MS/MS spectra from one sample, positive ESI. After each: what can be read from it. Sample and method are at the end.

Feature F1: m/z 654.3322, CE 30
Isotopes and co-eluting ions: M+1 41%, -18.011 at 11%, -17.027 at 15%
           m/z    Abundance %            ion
      637.3070            100 C33H51O8P2+ loss of NH3
      581.2428             55 C29H43O8P2+ loss of C4H11N
      337.0226             54
      393.0890             29 C18H21NO5P2+•
      525.1761             20
       57.0703             19        C4H9+
      208.1330             15   C12H18NO2+
      147.1170             12      C11H15+
      469.1194             11  C21H27O8P2+
      239.0472              7   C11H12O4P+
      371.4171              7
      481.3406              6
       87.9171              6
       53.0315              6
      114.9832              5
      385.9729              5
      577.2285              5
Call: Best ion formula, uncertain: C33H54NO8P2+. Observed at 1.2 min.

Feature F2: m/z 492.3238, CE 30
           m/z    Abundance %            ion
      363.1718            100   C20H28O4P+
      419.2347             90 C24H36O4P+ loss of C4H11N
      436.2327             77
      307.1096             73   C16H20O4P+
       57.0702             66        C4H9+
      251.0471             53   C12H12O4P+
      475.2970             53 C28H44O4P+ loss of NH3
      380.1712             37
      149.0962             33     C10H13O+
       99.0443             29
       97.0653             27       C6H9O+
      209.1053             23
      324.1101             22
       74.0965             21      C4H12N+
      379.1647             18
      113.0597             15
       71.0492             14       C4H7O+
      267.0412             13
       59.0496             13       C3H7O+
      315.9421             13
       85.0653             12       C5H9O+
      200.8672             12
      134.0997             11
       55.0546             11        C4H7+
      234.1163             10
Call: Best ion formula, uncertain: C28H47NO4P+. A better scan would help confirm this. The spectrum may be mixed. Observed at 1.2 min.

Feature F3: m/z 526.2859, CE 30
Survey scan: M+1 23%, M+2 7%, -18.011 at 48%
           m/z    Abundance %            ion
       99.0443            100      C5H7O2+
       97.0651             89       C6H9O+
       57.0338             49       C3H5O+
       71.0493             46       C4H7O+
      113.0596             41      C6H9O2+
       55.0546             32        C4H7+
       59.0494             31       C3H7O+
      131.0702             30     C6H11O3+
       85.0653             28       C5H9O+
       95.0857             27       C7H11+
      526.2814             26    precursor
      111.0802             25      C7H11O+
      123.0802             24      C8H11O+
       67.0542             23        C5H7+
      101.0598             20      C5H9O2+
       73.0647             20       C4H9O+
       69.0335             19       C4H5O+
       83.0494             16       C5H7O+
       55.0181             15       C3H3O+
       89.0598             15      C4H9O2+
       69.0699             15        C5H9+
       95.0491             15       C6H7O+
       87.0445             15      C4H7O2+
      327.2002             14
       81.0704             11        C6H9+
       53.0389             11        C4H5+
       79.0547             11        C6H7+
      115.0753             10     C6H11O2+
       85.0288              9      C4H5O2+
      133.0861              8     C6H13O3+
       93.0703              8        C7H9+
      153.0903              7     C9H13O2+
       72.0570              7
      114.0679              6
      141.0910              6     C8H13O2+
      125.0595              6      C7H9O2+
Call: Best ion formula, uncertain: C23H44NO12+. Observed at 1.2 min.

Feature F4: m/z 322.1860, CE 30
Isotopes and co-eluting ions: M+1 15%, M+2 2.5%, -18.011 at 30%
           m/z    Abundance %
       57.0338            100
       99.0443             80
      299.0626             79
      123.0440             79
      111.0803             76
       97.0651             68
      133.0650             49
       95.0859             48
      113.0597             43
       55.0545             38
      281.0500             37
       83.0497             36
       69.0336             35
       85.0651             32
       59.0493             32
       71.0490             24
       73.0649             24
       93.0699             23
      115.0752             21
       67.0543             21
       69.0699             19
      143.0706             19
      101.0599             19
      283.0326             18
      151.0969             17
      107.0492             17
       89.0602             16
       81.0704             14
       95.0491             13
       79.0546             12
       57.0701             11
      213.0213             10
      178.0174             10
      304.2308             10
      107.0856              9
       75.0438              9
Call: By mass alone: 151.0969 C6H15O4+, 143.0706 C7H11O3+, 115.0752 C6H11O2+, 113.0597 C6H9O2+, 111.0803 C7H11O+, 107.0856 C8H11+, 107.0492 C7H7O+, 101.0599 C5H9O2+, 99.0443 C5H7O2+, 97.0651 C6H9O+, 95.0859 C7H11+, 95.0491 C6H7O+, 93.0699 C7H9+, 89.0602 C4H9O2+, 85.0651 C5H9O+, 83.0497 C5H7O+, 81.0704 C6H9+, 79.0546 C6H7+, 75.0438 C3H7O2+, 73.0649 C4H9O+, 71.0490 C4H7O+, 69.0699 C5H9+, 69.0336 C4H5O+, 67.0543 C5H7+, 59.0493 C3H7O+, 57.0701 C4H9+, 57.0338 C3H5O+, 55.0545 C4H7+. Possible markers: 89.0602 (polyethylene glycol unit). Observed at 1.3 min.

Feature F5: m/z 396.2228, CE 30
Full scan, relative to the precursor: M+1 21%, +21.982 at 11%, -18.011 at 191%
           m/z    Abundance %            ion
       97.0652            100       C6H9O+
       99.0443             87      C5H7O2+
      113.0598             56      C6H9O2+
       59.0494             52       C3H7O+
       71.0492             48       C4H7O+
       57.0339             47       C3H5O+
       55.0547             44        C4H7+
      101.0600             42      C5H9O2+
       73.0649             38       C4H9O+
      111.0807             33      C7H11O+
       95.0860             32       C7H11+
       89.0603             29      C4H9O2+
       69.0702             27        C5H9+
       81.0706             27        C6H9+
       67.0545             27        C5H7+
      123.0805             27      C8H11O+
       79.0548             26        C6H7+
      316.0277             24
       57.0703             23        C4H9+
       85.0655             23       C5H9O+
       86.0969             23
       69.0337             21       C4H5O+
       93.0700             20        C7H9+
       85.0289             19      C4H5O2+
       85.1020             17       C6H13+
       55.0183             16       C3H3O+
      132.1022             16
      107.0863             15       C8H11+
      115.0754             15     C6H11O2+
       71.0856             15       C5H11+
       83.0497             14       C5H7O+
      109.1015             14       C8H13+
      131.0708             14     C6H11O3+
      109.0653             14       C7H9O+
      234.0809             13
       95.0497             13       C6H7O+
Call: Best ion formula, uncertain: C17H34NO9+. Observed at 1.3 min.

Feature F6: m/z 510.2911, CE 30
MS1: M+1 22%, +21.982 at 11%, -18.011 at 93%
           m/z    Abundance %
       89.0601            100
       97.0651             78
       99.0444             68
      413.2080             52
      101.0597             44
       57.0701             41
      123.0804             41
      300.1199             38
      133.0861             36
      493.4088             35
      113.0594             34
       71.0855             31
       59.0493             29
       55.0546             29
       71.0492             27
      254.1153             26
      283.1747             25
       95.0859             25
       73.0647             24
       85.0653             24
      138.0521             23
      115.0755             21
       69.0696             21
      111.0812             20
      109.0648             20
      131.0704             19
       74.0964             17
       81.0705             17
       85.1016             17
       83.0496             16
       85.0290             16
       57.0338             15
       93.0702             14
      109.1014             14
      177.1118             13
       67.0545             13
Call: Formula candidates: C23H44NO11+, score 0.87. Assuming C23H44NO11+: main product ions: 283.1747 C12H27O7+, 177.1118 C8H17O4+, 133.0861 C6H13O3+, 131.0704 C6H11O3+, 123.0804 C8H11O+, 115.0755 C6H11O2+, 113.0594 C6H9O2+, 111.0812 C7H11O+, 109.1014 C8H13+, 109.0648 C7H9O+, 101.0597 C5H9O2+, 99.0444 C5H7O2+, 97.0651 C6H9O+, 95.0859 C7H11+, 93.0702 C7H9+, 89.0601 C4H9O2+, 85.1016 C6H13+, 85.0653 C5H9O+, 85.0290 C4H5O2+, 83.0496 C5H7O+, 81.0705 C6H9+, 73.0647 C4H9O+, 71.0855 C5H11+, 71.0492 C4H7O+, 69.0696 C5H9+, 67.0545 C5H7+, 59.0493 C3H7O+, 57.0701 C4H9+, 57.0338 C3H5O+, 55.0546 C4H7+. Observed at 1.3 min.

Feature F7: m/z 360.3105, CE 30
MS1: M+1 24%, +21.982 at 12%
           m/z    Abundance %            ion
       99.0442            100      C5H7O2+
       97.0650             98       C6H9O+
       95.0858             83       C7H11+
      123.0804             83      C8H11O+
      113.0597             58      C6H9O2+
      343.1760             55
      109.0649             55       C7H9O+
      101.0600             53      C5H9O2+
      169.0858             44     C9H13O3+
      165.0919             44    C10H13O2+
       85.0291             43      C4H5O2+
      157.0863             43     C8H13O3+
      325.2002             42
      111.0807             41      C7H11O+
      307.1891             41
      109.1012             38       C8H13+
      137.0965             36      C9H13O+
      121.1008             36       C9H13+
      139.0750             35     C8H11O2+
      115.0752             35     C6H11O2+
      125.0597             34      C7H9O2+
       81.0704             33        C6H9+
       67.0546             32        C5H7+
      107.0857             32       C8H11+
      111.0442             29      C6H7O2+
      325.1628             29
       83.0497             28       C5H7O+
      141.0908             28     C8H13O2+
      155.0698             25     C8H11O3+
      179.1066             25    C11H15O2+
       69.0699             24        C5H9+
      123.1168             24       C9H15+
       73.0470             22
      143.0705             21     C7H11O3+
      345.9758             21
       97.1013             21       C7H13+
Call: Best ion formula, uncertain: C20H42NO4+. The call may need more than this one scan. Observed at 1.3 min.

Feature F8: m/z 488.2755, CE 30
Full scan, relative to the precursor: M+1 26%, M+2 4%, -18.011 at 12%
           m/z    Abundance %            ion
      116.0706            100    C5H10NO2+
       86.0969             98      C5H12N+
       70.0652             21       C4H8N+
       69.0701              4
      232.1330              3
      373.2129              2
Call: Best ion formula, uncertain: C26H38N3O6+. Observed at 1.3 min.

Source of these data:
Mass spectrometer: Thermo Q Exactive HF hybrid Orbitrap
Preparation in this study: Intestinal content lysed in acetonitrile/methanol/ammonium bicarbonate, protein precipitated with methanol, MTBE liquid-liquid extraction, hydrophilic phase analysed by HILIC ( XBridge BEH Amide) on Q Exactive HF, positive mode.
Sample: run type: pooled QC; chromatography: HILIC; XBridge BEH Amide (100 x 2.1mm,2.5um); material: Feces
Dataset: Short-term alterations in dietary amino acids override host genetic susceptibility and reveal mechanisms of Salmonella Typhimurium small intestine colonization
Accession: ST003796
